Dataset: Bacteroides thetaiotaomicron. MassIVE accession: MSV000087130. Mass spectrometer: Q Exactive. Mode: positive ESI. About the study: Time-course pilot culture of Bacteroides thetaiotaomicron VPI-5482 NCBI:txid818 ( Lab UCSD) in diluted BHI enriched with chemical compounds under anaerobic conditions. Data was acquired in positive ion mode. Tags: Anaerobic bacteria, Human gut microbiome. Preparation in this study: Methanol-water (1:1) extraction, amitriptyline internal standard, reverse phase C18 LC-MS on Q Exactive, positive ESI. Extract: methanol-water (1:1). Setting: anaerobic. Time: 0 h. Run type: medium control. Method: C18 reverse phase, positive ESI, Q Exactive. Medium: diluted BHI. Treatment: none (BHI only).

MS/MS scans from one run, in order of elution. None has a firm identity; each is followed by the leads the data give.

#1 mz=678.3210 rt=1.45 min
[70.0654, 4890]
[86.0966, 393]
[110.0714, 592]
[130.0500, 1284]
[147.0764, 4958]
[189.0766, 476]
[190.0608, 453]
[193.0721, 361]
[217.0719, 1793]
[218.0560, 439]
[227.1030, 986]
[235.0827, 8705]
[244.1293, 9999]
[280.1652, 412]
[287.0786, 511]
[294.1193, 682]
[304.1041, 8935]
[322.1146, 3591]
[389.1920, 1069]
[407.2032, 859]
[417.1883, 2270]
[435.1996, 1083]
Peaks explained: 322.1146 C13H16N5O5+, 304.1041 C13H14N5O4+, 244.1293 C10H18N3O4+, 235.0827 C10H11N4O3+, 147.0764 C5H11N2O3+, 70.0654 C4H8N+. Tentative composition C29H44N9O10+. Confidence 0.85.

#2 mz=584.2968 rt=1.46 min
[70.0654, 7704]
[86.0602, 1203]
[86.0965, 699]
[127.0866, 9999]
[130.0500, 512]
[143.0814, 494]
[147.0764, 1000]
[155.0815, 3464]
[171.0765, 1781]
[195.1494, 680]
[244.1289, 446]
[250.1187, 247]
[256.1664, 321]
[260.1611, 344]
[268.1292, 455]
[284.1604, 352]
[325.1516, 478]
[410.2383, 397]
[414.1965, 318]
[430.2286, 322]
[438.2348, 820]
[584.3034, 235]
Formula candidates: C31H42N3O8+ (92% of fragment height). Fragments with one fitting formula: 155.0815 C7H11N2O2+, 127.0866 C6H11N2O+, 70.0654 C4H8N+.

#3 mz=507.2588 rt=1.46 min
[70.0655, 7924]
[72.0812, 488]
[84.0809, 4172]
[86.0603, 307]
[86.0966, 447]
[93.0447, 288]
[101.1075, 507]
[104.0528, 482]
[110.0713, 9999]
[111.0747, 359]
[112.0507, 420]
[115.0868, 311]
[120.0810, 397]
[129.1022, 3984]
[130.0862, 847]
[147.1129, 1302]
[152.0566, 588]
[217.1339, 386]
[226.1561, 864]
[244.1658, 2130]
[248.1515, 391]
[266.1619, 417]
Fragments with one fitting formula: 110.0713 C5H8N3+, 84.0809 C5H10N+, 70.0655 C4H8N+.
